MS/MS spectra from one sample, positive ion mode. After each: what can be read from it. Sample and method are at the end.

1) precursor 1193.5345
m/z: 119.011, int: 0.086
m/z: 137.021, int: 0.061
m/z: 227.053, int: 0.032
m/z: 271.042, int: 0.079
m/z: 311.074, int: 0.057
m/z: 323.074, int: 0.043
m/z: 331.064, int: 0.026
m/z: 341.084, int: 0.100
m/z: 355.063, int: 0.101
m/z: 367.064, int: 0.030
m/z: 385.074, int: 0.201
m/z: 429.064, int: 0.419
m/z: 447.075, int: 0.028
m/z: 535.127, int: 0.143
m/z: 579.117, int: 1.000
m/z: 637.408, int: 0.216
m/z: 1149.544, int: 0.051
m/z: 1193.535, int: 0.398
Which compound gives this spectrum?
The ion is C57H86NaO25+. This ion alone may not settle the call. Some main peaks are unassigned, so the spectrum may be mixed. Elutes at 427 s.

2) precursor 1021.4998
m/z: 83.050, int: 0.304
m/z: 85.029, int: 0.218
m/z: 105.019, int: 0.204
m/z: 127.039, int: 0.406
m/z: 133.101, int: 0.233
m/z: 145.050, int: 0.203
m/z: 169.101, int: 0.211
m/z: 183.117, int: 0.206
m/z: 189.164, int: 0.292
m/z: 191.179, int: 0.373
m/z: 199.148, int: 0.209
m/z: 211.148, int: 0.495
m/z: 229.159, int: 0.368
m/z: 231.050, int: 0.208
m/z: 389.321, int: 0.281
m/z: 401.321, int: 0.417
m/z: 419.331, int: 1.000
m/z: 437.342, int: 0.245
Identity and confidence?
Likely formula C50H78O20 ([M+Na]+, ion C50H78NaO20+). This ion alone may not settle the call. Elutes at 428 s.
Fragment ions: 83.050 C5H7O+ | 85.029 C4H5O2+ | 105.019 C3H5O4+ | 127.039 C6H7O3+ | 133.101 C10H13+ | 145.050 C6H9O4+ | 169.101 C13H13+ | 183.117 C14H15+ | 189.164 C14H21+ | 191.179 C14H23+ | 199.148 C15H19+ | 211.148 C16H19+ | 229.159 C16H21O+ | 231.050 C9H11O7+ | 389.321 C29H41+

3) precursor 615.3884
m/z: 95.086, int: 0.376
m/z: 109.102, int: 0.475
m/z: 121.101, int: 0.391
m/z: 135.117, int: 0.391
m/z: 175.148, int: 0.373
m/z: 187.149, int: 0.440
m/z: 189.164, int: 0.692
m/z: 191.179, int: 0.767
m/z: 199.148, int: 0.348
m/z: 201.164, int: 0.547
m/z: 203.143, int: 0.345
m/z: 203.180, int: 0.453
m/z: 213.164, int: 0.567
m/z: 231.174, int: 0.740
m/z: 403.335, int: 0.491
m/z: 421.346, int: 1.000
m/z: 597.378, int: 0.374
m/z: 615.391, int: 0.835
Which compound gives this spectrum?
The ion is C36H55O8+. Elutes at 429 s.
Fragment ions: 95.086 C7H11+ | 109.102 C8H13+ | 121.101 C9H13+ | 135.117 C10H15+ | 175.148 C13H19+ | 187.149 C14H19+ | 189.164 C14H21+ | 191.179 C14H23+ | 199.148 C15H19+ | 201.164 C15H21+ | 203.143 C14H19O+ | 203.180 C15H23+ | 213.164 C16H21+ | 231.174 C16H23O+ | 615.391 precursor

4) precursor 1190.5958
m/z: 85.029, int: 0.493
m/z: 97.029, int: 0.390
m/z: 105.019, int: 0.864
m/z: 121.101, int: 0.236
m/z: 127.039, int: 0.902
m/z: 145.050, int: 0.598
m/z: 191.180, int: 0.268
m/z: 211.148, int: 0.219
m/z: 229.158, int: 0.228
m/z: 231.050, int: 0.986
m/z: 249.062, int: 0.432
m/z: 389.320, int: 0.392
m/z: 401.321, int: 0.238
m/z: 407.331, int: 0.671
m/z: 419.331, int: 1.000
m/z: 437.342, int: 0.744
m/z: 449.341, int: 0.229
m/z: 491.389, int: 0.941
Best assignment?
Likely formula C57H88O25 ([M+NH4]+, ion C57H92NO25+). Class: Prenol lipids. Elutes at 431 s.
Structure candidates for C57H88O25 [M+NH4]+, most likely first: Soyasaponin Ag, CC(=O)OC1COC(OC2C(O)COC(OC3C(O)C(C)(C)CC4C5=CCC6C7(C)CCC(OC8OC(C(=O)O)C(O)C(O)C8OC8OCC(O)C(O)C8O)C(C)(CO)C7CCC6(C)C5(C)CCC43C)C2O)C(OC(C)=O)C1OC(C)=O (0.14) | assamsaponins A, CC=C(C)C(=O)OC1CC(C)(C)CC2C3=CCC4C5(C)CCC(OC6OC(C(=O)O)C(O)C(OC7OCC(O)C(O)C7OC7OCC(O)C(O)C7O)C6OC6OC(CO)C(O)C(O)C6O)C(C)(C=O)C5CCC4(C)C3(C)CC(O)C12CO (0.13) | Yiyeliangwanoside I, CC(=O)OC1COC(OC2CCC3(C)C(CCC4(C)C3CC=C3C5CC(C)(C(=O)O)CCC5(C(=O)OC5OC(CO)C(O)C(OC6OC(C)C(O)C(O)C6O)C5OC5OC(CO)C(O)C(O)C5O)CCC34C)C2(C)C)C(O)C1OC(C)=O (0.06) | Yiyeliangwanoside III, CC(=O)OC1COC(OC2CCC3(C)C(CCC4(C)C3CC=C3C5CC(C)(C(=O)O)CCC5(C(=O)OC5OC(CO)C(O)C(OC6OC(C)C(O)C(O)C6O)C5OC5OC(CO)C(O)C(O)C5O)CCC34C)C2(C)C)C(OC(C)=O)C1O (0.04) | something else (0.63)
Fragment ions: 85.029 C4H5O2+ | 97.029 C5H5O2+ | 105.019 C3H5O4+ | 121.101 C9H13+ | 127.039 C6H7O3+ | 145.050 C6H9O4+ | 191.180 C14H23+ | 211.148 C16H19+ | 231.050 C9H11O7+ | 249.062 C9H13O8+ | 401.321 C30H41+ | 407.331 C29H43O+ | 419.331 C30H43O+ | 437.342 C30H45O2+ | 491.389 C34H51O2+

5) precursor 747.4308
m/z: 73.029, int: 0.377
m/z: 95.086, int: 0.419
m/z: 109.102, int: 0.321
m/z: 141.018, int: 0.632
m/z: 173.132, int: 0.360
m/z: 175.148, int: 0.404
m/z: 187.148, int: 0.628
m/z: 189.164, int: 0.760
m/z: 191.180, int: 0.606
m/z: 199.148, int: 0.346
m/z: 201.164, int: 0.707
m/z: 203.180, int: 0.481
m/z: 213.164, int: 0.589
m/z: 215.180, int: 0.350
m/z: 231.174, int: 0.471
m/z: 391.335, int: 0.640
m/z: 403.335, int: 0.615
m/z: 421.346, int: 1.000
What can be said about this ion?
Tentative composition C41H63O12+. Elutes at 435 s.
Fragment ions: 73.029 C3H5O2+ | 95.086 C7H11+ | 109.102 C8H13+ | 141.018 C6H5O4+ | 173.132 C13H17+ | 175.148 C13H19+ | 187.148 C14H19+ | 189.164 C14H21+ | 191.180 C14H23+ | 199.148 C15H19+ | 201.164 C15H21+ | 203.180 C15H23+ | 213.164 C16H21+ | 215.180 C16H23+ | 231.174 C16H23O+ | 421.346 C30H45O+

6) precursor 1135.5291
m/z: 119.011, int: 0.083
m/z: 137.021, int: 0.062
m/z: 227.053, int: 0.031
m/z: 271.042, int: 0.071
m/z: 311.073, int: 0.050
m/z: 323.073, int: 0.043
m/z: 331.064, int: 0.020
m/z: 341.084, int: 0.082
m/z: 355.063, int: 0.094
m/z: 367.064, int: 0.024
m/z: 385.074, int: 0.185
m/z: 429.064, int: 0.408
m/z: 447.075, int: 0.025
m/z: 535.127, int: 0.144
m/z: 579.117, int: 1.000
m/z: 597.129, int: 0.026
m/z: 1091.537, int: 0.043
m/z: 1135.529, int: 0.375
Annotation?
Tentative composition C55H84NaO23+. This ion alone may not settle the call. Some main peaks are unassigned, so the spectrum may be mixed. Elutes at 438 s.

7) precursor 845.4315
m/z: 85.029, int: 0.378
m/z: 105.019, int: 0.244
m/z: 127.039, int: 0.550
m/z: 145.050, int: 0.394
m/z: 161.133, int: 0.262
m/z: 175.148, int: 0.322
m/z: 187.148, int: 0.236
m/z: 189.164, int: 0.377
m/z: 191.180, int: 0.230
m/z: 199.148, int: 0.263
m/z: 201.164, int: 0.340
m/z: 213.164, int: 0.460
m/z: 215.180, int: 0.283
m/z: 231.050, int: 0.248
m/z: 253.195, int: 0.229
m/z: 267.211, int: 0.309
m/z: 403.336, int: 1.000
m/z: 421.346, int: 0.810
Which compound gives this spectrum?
Fragments with one fitting formula: 161.133 C12H17+, 127.039 C6H7O3+, 105.019 C3H5O4+, 85.029 C4H5O2+. Elutes at 438 s.

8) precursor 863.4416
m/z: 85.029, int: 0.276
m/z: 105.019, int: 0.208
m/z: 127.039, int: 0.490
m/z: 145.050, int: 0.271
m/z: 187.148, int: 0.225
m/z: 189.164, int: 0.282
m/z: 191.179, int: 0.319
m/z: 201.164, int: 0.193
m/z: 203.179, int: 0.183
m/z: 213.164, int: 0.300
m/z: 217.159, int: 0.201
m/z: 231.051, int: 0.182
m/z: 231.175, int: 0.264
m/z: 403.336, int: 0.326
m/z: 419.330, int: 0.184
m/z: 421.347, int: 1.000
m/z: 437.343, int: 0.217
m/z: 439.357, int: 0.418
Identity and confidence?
Fragments with one fitting formula: 127.039 C6H7O3+, 105.019 C3H5O4+, 85.029 C4H5O2+. Elutes at 439 s.

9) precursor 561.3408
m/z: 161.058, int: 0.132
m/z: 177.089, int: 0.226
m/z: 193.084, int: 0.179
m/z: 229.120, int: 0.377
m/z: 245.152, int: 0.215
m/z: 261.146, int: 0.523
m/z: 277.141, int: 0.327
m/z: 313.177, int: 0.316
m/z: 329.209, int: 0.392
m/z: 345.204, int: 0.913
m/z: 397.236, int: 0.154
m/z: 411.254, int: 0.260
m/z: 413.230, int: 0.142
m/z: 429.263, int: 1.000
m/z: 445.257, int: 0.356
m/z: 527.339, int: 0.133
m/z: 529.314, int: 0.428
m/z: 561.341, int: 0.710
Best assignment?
Losses from the precursor: CH4O to 529.314. Elutes at 449 s.

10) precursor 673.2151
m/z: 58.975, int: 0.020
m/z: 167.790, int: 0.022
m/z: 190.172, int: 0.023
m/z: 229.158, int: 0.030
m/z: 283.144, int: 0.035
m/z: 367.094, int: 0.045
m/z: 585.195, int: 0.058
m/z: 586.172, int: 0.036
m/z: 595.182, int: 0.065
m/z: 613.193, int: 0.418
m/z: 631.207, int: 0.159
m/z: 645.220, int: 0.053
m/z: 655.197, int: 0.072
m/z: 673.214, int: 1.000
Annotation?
Tentative composition C34H33N4O11+. Elutes at 450 s.
Fragment ions: 283.144 C17H19N2O2+ | 367.094 C19H15N2O6+ | 586.172 C32H28NO10+ (C2H5N3O lost) | 613.193 C32H29N4O9+ (C2H4O2 lost) | 645.220 C33H33N4O10+ (CO lost) | 673.214 precursor

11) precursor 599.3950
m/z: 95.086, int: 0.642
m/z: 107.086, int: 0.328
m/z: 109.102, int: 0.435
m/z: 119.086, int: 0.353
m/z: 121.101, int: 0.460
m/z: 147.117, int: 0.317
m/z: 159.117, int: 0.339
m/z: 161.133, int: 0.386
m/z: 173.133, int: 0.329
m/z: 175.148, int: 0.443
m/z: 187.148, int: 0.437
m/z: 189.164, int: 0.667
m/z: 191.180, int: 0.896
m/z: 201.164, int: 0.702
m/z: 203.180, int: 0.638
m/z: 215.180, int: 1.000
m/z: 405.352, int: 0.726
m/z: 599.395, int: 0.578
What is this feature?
Tentatively soyasapogenol B 3-O-beta-glucuronide, CC1(C)CC(O)C2(C)CCC3(C)C(=CCC4C5(C)CCC(OC6OC(C(=O)O)C(O)C(O)C6O)C(C)(CO)C5CCC43C)C2C1 or a related isomer (C36H58O9, [M+H-2H2O]+). Elutes at 460 s.
Structure candidates for C36H58O9 [M+H-2H2O]+, most likely first: soyasapogenol B 3-O-beta-glucuronide, CC1(C)CC(O)C2(C)CCC3(C)C(=CCC4C5(C)CCC(OC6OC(C(=O)O)C(O)C(O)C6O)C(C)(CO)C5CCC43C)C2C1 (0.24) | something else (0.76)
Fragment ions: 95.086 C7H11+ | 107.086 C8H11+ | 109.102 C8H13+ | 119.086 C9H11+ | 121.101 C9H13+ | 147.117 C11H15+ | 159.117 C12H15+ | 161.133 C12H17+ | 173.133 C13H17+ | 175.148 C13H19+ | 187.148 C14H19+ | 189.164 C14H21+ | 191.180 C14H23+ | 201.164 C15H21+ | 203.180 C15H23+ | 215.180 C16H23+ | 405.352 C30H45+ (C6H10O7 lost) | 599.395 precursor

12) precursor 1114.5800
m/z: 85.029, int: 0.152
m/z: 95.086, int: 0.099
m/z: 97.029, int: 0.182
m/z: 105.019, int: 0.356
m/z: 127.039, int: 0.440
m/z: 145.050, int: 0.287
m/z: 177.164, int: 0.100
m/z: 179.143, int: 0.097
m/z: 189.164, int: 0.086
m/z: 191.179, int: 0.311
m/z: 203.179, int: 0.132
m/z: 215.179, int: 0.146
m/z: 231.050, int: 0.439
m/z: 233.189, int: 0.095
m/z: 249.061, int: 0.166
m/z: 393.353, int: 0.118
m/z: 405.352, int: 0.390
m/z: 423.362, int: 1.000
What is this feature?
Tentative composition C55H88NO22+. Elutes at 460 s.
Fragment ions: 85.029 C4H5O2+ | 95.086 C7H11+ | 97.029 C5H5O2+ | 105.019 C3H5O4+ | 127.039 C6H7O3+ | 145.050 C6H9O4+ | 177.164 C13H21+ | 179.143 C12H19O+ | 189.164 C14H21+ | 191.179 C14H23+ | 203.179 C15H23+ | 215.179 C16H23+ | 231.050 C9H11O7+ | 249.061 C9H13O8+ | 393.353 C29H45+ | 405.352 C30H45+ | 423.362 C30H47O+

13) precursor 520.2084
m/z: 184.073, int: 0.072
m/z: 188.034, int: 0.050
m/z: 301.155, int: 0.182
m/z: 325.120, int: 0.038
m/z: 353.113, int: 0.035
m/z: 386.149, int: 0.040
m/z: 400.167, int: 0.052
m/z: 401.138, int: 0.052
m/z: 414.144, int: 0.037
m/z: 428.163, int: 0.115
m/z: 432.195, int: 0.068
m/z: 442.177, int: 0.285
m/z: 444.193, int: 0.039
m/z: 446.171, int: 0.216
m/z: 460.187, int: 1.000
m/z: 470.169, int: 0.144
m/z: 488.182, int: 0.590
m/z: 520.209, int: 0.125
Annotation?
Tentative composition C28H30N3O7+. Elutes at 464 s.
Fragment ions: 188.034 C10H6NO3+ | 301.155 C17H21N2O3+ | 400.167 C24H22N3O3+ (C4H8O4 lost) | 428.163 C25H22N3O4+ (C3H8O3 lost) | 442.177 C26H24N3O4+ (C2H6O3 lost) | 446.171 C25H24N3O5+ (C3H6O2 lost) | 460.187 C26H26N3O5+ (C2H4O2 lost) | 488.182 C27H26N3O6+ (CH4O lost) | 520.209 precursor

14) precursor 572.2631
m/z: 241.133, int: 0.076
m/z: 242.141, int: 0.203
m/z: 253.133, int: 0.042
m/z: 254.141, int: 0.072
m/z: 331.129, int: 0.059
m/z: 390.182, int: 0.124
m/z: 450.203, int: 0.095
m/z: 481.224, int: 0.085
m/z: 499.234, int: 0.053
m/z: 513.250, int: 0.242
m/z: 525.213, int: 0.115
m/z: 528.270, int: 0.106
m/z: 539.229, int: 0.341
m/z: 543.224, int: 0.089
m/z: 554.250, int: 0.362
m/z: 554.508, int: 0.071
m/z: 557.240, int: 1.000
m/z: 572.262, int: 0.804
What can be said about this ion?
Not annotated. Elutes at 465 s.

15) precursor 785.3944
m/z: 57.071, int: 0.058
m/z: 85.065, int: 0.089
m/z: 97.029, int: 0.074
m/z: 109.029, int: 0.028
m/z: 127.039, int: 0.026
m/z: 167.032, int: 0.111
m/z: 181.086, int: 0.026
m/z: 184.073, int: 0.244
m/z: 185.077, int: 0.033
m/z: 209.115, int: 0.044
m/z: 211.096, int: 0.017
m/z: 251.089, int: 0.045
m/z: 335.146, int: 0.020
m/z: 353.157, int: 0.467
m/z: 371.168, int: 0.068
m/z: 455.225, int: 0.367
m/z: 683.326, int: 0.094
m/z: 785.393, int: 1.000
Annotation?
Fragments with one fitting formula: 127.039 C6H7O3+, 109.029 C6H5O2+, 97.029 C5H5O2+, 85.065 C5H9O+. Elutes at 466 s.

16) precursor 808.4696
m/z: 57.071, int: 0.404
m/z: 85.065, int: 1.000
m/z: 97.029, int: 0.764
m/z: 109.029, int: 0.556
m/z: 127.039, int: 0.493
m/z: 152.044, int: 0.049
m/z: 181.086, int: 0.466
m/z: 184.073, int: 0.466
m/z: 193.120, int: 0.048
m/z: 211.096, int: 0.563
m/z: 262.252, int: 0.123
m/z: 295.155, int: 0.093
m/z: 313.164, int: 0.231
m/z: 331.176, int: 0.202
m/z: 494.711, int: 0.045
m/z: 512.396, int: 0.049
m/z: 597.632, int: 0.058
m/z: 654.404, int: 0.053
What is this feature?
Fragments with one fitting formula: 127.039 C6H7O3+, 109.029 C6H5O2+, 97.029 C5H5O2+, 85.065 C5H9O+. Elutes at 467 s.

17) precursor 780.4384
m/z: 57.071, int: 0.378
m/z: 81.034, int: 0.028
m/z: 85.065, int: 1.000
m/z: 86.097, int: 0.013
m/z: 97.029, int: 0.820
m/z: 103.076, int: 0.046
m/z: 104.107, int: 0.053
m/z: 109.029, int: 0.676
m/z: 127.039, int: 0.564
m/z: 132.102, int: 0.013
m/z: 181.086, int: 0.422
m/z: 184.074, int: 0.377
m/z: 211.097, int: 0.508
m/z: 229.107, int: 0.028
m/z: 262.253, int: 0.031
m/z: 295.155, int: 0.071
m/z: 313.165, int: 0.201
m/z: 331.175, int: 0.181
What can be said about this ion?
Fragments with one fitting formula: 127.039 C6H7O3+, 109.029 C6H5O2+, 104.107 C5H14NO+, 97.029 C5H5O2+, 85.065 C5H9O+. Elutes at 471 s.

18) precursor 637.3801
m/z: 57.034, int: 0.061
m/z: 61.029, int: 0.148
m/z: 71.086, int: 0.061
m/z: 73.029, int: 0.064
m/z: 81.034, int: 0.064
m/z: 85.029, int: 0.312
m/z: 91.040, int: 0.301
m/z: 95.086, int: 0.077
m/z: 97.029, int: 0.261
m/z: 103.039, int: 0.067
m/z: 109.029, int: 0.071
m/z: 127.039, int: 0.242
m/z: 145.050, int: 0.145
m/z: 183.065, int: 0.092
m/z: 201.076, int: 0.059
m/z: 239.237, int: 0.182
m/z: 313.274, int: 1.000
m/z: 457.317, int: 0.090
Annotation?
Tentative composition C31H57O13+. Elutes at 472 s.
Fragment ions: 57.034 C3H5O+ | 61.029 C2H5O2+ | 71.086 C5H11+ | 73.029 C3H5O2+ | 81.034 C5H5O+ | 85.029 C4H5O2+ | 91.040 C3H7O3+ | 95.086 C7H11+ | 97.029 C5H5O2+ | 103.039 C4H7O3+ | 109.029 C6H5O2+ | 127.039 C6H7O3+ | 145.050 C6H9O4+ | 183.065 C9H11O4+ | 201.076 C9H13O5+ | 239.237 C16H31O+ | 313.274 C19H37O3+ | 457.317 C25H45O7+ (C6H12O6 lost)

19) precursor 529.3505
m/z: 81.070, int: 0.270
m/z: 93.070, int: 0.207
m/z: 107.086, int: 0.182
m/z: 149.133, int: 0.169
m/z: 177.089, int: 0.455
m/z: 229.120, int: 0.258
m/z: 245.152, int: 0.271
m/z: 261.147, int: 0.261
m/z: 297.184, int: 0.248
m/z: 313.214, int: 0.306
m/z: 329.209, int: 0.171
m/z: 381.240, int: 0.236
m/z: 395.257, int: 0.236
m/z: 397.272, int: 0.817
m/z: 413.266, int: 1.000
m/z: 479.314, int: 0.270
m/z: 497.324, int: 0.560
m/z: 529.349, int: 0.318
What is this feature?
Tentative composition C30H50NaO6+. Elutes at 476 s.
Fragment ions: 81.070 C6H9+ | 93.070 C7H9+ | 107.086 C8H11+ | 149.133 C11H17+ | 177.089 C9H14NaO2+ | 229.120 C13H18NaO2+ | 245.152 C14H22NaO2+ | 261.147 C14H22NaO3+ | 297.184 C18H26NaO2+ | 313.214 C19H30NaO2+ | 329.209 C19H30NaO3+ | 395.257 C24H36NaO3+ (C6H14O3 lost) | 397.272 C24H38NaO3+ (C6H12O3 lost) | 497.324 C29H46NaO5+ (CH4O lost) | 529.349 precursor

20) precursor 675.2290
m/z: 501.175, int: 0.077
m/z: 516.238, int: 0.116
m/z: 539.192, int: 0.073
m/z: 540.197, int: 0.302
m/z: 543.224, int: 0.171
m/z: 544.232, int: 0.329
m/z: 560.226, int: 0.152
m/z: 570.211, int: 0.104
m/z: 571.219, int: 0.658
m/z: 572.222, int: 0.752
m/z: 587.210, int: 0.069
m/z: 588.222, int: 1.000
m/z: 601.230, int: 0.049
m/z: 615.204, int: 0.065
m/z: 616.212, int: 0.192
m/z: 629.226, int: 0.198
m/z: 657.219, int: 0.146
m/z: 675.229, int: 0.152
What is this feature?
Losses from the precursor: H2O to 657.219, CH2O2 to 629.226. Elutes at 478 s.

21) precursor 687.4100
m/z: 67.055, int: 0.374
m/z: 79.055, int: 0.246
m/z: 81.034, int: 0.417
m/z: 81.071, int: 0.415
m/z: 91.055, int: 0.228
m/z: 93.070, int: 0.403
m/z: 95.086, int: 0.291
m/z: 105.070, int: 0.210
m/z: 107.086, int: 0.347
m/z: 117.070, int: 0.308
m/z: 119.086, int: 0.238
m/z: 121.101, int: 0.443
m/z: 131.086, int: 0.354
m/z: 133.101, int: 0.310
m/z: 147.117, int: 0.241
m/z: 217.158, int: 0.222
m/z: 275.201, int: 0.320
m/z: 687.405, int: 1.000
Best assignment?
Ranked ion formulas (unconfirmed): C39H59O10+ 0.58. If right, neutral C39H58O10, [M+H]+. If C39H59O10+: peaks explained: 275.201 C18H27O2+, 147.117 C11H15+, 133.101 C10H13+, 131.086 C10H11+, 121.101 C9H13+, 119.086 C9H11+, 117.070 C9H9+, 107.086 C8H11+, 105.070 C8H9+, 95.086 C7H11+, 93.070 C7H9+, 91.055 C7H7+, 81.071 C6H9+, 81.034 C5H5O+, 79.055 C6H7+, 67.055 C5H7+. Elutes at 480 s.

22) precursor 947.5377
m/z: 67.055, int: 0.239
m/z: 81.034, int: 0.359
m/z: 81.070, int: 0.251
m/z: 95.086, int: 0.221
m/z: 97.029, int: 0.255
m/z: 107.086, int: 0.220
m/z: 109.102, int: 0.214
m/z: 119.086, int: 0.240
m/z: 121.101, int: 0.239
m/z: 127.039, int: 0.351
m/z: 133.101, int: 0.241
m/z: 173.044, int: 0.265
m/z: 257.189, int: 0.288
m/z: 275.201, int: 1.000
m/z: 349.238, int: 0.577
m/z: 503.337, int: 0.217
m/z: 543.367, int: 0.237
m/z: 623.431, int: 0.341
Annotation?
Losses from the precursor: C12H20O10 to 623.431. Fragments with one fitting formula: 133.101 C10H13+, 127.039 C6H7O3+, 121.101 C9H13+, 119.086 C9H11+, 109.102 C8H13+, 107.086 C8H11+, 97.029 C5H5O2+, 95.086 C7H11+, 81.070 C6H9+, 81.034 C5H5O+, 67.055 C5H7+. Elutes at 480 s.

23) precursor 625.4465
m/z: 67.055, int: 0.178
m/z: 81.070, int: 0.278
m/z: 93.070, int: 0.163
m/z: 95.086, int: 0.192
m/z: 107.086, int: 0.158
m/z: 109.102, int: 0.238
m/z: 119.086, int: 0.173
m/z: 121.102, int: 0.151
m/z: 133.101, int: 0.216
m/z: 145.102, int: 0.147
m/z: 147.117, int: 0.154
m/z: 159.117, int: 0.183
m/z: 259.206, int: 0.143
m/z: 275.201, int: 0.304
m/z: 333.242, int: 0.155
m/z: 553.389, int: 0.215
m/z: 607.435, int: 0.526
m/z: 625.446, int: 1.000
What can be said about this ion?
Tentative composition C39H61O6+. Elutes at 480 s.
Fragment ions: 67.055 C5H7+ | 81.070 C6H9+ | 93.070 C7H9+ | 95.086 C7H11+ | 107.086 C8H11+ | 109.102 C8H13+ | 119.086 C9H11+ | 121.102 C9H13+ | 133.101 C10H13+ | 145.102 C11H13+ | 147.117 C11H15+ | 159.117 C12H15+ | 259.206 C18H27O+ | 275.201 C18H27O2+ | 333.242 C21H33O3+ | 553.389 C35H53O5+ (C4H8O lost) | 625.446 precursor

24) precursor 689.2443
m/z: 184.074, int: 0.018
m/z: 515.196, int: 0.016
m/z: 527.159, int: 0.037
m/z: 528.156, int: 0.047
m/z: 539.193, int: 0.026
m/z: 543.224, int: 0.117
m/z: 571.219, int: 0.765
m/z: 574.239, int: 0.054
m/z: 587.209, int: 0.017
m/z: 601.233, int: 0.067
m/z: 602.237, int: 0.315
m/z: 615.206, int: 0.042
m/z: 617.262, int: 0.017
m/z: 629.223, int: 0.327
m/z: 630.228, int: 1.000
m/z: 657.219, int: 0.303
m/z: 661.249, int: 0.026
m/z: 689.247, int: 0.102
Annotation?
Losses from the precursor: CH4O to 657.219, C2H4O2 to 629.223. Elutes at 493 s.

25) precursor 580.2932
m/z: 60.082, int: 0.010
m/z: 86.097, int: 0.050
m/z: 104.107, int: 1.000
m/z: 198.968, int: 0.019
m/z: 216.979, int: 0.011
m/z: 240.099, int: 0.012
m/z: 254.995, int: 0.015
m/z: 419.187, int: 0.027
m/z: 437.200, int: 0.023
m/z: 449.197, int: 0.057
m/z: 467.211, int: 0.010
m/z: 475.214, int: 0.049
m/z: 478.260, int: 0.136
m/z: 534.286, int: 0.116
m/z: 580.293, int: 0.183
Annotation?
Fragments with one fitting formula: 104.107 C5H14NO+. Possible markers: 104.107 (choline). Ranked ion formulas (unconfirmed): C28H47NNaO8S+ 0.30. Elutes at 508 s.

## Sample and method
Organism or sample type: Eryngium yuccifolium
Instrument: Orbitrap Fusion
Study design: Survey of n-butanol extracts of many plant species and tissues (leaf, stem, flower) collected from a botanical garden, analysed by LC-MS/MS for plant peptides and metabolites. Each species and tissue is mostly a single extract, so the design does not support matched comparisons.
Material: leaf
Setting: botanical garden, adult live plants
Title: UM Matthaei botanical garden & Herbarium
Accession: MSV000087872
